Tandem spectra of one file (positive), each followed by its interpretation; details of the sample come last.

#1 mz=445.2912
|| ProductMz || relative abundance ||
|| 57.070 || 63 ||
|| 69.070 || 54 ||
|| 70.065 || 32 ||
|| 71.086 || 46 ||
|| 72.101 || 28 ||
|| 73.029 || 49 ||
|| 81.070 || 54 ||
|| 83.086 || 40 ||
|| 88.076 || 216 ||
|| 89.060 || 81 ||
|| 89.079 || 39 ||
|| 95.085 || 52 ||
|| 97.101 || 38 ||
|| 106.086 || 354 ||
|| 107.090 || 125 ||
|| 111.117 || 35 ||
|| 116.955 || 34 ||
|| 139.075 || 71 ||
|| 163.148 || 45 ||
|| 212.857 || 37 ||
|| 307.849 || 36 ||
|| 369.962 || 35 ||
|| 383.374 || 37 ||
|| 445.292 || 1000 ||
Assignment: Small ions: 163.148 C12H19+, 111.117 C8H15+, 106.086 C4H12NO2+, 97.101 C7H13+, 95.085 C7H11+, 89.060 C4H9O2+, 88.076 C4H10NO+, 83.086 C6H11+, 81.070 C6H9+, 73.029 C3H5O2+, 71.086 C5H11+, 70.065 C4H8N+, 69.070 C5H9+, 57.070 C4H9+. Possible markers: 89.060 (polyethylene glycol unit). It comes off at 9.4 min.

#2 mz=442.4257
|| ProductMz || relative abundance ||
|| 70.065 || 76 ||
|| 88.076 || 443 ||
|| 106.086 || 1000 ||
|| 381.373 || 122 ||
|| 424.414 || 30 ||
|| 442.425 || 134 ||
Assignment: Tentatively N,N-bis(2-hydroxyethyl)tricosanamide, CCCCCCCCCCCCCCCCCCCCCCC(=O)N(CCO)CCO or a related isomer (C27H55NO3, [M+H]+). It comes off at 9.5 min.
Structure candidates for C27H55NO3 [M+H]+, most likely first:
  N,N-bis(2-hydroxyethyl)tricosanamide, CCCCCCCCCCCCCCCCCCCCCCC(=O)N(CCO)CCO, p=56%
  other, p=44%
Peak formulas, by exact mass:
  70.065 C4H8N+
  88.076 C4H10NO+
  106.086 C4H12NO2+
  381.373 C25H49O2+ (loss of C2H7NO)
  442.425 precursor

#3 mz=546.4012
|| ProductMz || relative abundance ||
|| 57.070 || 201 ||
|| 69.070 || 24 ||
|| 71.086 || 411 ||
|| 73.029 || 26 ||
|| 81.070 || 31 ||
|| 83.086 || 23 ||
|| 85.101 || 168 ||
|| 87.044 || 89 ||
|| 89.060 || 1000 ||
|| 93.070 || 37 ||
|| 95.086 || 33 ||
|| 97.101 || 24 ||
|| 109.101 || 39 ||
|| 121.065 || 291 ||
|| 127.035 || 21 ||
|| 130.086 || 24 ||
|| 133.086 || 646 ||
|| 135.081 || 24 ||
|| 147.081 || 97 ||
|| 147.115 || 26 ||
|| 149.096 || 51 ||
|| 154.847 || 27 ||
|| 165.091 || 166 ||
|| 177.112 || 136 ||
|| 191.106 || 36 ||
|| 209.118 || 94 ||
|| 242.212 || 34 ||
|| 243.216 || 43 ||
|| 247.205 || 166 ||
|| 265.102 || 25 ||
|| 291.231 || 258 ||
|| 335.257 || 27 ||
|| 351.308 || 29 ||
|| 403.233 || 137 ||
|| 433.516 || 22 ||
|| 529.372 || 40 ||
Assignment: Tentatively CCCCCCCCCc1ccc(OCCOCCOCCOCCOCCOCCOCCO)cc1 or a related isomer (C29H52O8, [M+NH4]+). It comes off at 9.5 min.
Structure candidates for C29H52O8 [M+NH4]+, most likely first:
  CCCCCCCCCc1ccc(OCCOCCOCCOCCOCCOCCOCCO)cc1, p=33%
  CCCCCCC(C)(C)c1ccc(OCCOCCOCCOCCOCCOCCOCCO)cc1, p=9%
  CCC(C)CCC(CC)c1ccc(OCCOCCOCCOCCOCCOCCOCCO)cc1, p=4%
  other, p=54%
Peak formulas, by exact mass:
  57.070 C4H9+
  71.086 C5H11+
  85.101 C6H13+
  87.044 C4H7O2+
  121.065 C8H9O+
  147.081 C10H11O+
  149.096 C10H13O+
  165.091 C10H13O2+
  209.118 C12H17O3+
  247.205 C17H27O+
  291.231 C19H31O2+
  403.233 C20H35O8+

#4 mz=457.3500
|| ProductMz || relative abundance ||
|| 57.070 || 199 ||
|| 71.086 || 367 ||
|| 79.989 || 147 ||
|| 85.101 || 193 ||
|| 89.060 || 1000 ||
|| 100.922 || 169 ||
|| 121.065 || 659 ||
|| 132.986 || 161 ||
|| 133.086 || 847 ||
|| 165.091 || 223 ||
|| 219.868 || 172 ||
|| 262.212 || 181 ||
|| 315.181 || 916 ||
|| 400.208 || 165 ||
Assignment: Small ions: 121.065 C8H9O+, 89.060 C4H9O2+, 85.101 C6H13+, 71.086 C5H11+, 57.070 C4H9+. Possible markers: 89.060 (polyethylene glycol unit). It comes off at 9.5 min.

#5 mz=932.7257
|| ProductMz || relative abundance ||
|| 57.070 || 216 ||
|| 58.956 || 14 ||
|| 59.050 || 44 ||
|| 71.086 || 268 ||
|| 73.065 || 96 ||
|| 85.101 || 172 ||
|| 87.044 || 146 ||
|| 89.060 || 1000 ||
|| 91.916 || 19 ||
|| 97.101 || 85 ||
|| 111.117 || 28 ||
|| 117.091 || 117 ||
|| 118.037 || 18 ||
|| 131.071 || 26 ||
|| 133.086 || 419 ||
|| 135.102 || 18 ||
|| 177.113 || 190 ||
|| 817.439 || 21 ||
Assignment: Likely formula C48H98O15 ([M+NH4]+, ion C48H102NO15+). Likely class: Organooxygen compounds. It comes off at 9.5 min.
Structure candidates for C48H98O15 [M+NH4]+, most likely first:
  CCCCCCCCCCCCCCOCC(C)OCC(C)OCC(C)OCC(C)OCC(C)OCC(C)OCCOCCOCCOCCOCCOCCOCCOCCO (in silico), p=13%
  other, p=87%
Peak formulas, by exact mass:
  57.070 C4H9+
  59.050 C3H7O+
  71.086 C5H11+
  73.065 C4H9O+
  85.101 C6H13+
  87.044 C4H7O2+
  89.060 C4H9O2+
  97.101 C7H13+
  117.091 C6H13O2+
  177.113 C8H17O4+

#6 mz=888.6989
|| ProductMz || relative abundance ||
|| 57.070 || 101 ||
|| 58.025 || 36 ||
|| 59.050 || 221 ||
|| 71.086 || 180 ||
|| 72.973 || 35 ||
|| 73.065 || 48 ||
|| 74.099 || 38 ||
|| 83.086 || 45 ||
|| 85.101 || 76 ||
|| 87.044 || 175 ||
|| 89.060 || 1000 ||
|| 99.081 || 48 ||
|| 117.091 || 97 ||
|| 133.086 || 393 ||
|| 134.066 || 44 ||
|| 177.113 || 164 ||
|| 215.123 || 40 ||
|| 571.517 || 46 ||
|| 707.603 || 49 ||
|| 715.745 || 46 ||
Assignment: Small ions: 117.091 C6H13O2+, 89.060 C4H9O2+, 87.044 C4H7O2+, 85.101 C6H13+, 71.086 C5H11+, 59.050 C3H7O+, 57.070 C4H9+. Possible markers: 89.060 (polyethylene glycol unit). It comes off at 9.5 min.

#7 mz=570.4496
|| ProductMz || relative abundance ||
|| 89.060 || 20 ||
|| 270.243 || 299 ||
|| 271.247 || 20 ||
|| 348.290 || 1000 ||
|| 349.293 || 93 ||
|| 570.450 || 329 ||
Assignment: Ion formula probably C34H61NNaO4+. Another ion of the same compound would help confirm this. It comes off at 9.5 min.
Peak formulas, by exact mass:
  270.243 C16H32NO2+
  348.290 C22H38NO2+
  570.450 precursor

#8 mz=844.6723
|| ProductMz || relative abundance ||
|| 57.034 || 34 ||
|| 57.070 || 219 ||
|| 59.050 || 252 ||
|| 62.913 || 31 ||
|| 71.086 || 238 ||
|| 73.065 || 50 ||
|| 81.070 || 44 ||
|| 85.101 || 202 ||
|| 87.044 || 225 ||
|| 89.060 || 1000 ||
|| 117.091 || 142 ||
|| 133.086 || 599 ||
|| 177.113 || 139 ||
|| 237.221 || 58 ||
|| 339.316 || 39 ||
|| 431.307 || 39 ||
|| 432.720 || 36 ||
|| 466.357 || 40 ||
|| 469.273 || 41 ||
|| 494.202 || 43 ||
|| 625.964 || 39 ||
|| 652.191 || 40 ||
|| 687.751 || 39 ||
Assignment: Likely formula C44H90O13 ([M+NH4]+, ion C44H94NO13+). Likely class: Organooxygen compounds. It comes off at 9.6 min.
Structure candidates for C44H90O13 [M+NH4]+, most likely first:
  CCCCCCCCCCCCOCCOCCOCCOCCOCCOCCOCCOCCOCCOCCOCCOCCOCCCCCCCC, p=5%
  CCCCCCCCCCCCCCOCC(C)OCC(C)OCC(C)OCC(C)OCC(C)OCC(C)OCCOCCOCCOCCOCCOCCO, p=5%
  other, p=90%
Peak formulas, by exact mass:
  57.070 C4H9+
  59.050 C3H7O+
  71.086 C5H11+
  73.065 C4H9O+
  81.070 C6H9+
  85.101 C6H13+
  87.044 C4H7O2+
  117.091 C6H13O2+
  237.221 C16H29O+

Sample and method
Species: Mus musculus
Instrument: Q Exactive
Method: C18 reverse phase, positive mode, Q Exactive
Health: healthy
Strain: C57BL/6N
Treatment: control (no sleep deprivation)
Material: serum
Extract: methanol-water (4:1)
Study: ONR Primary - plasma
Tags: sleep, GNPS, plasma, metabolomics
Accession: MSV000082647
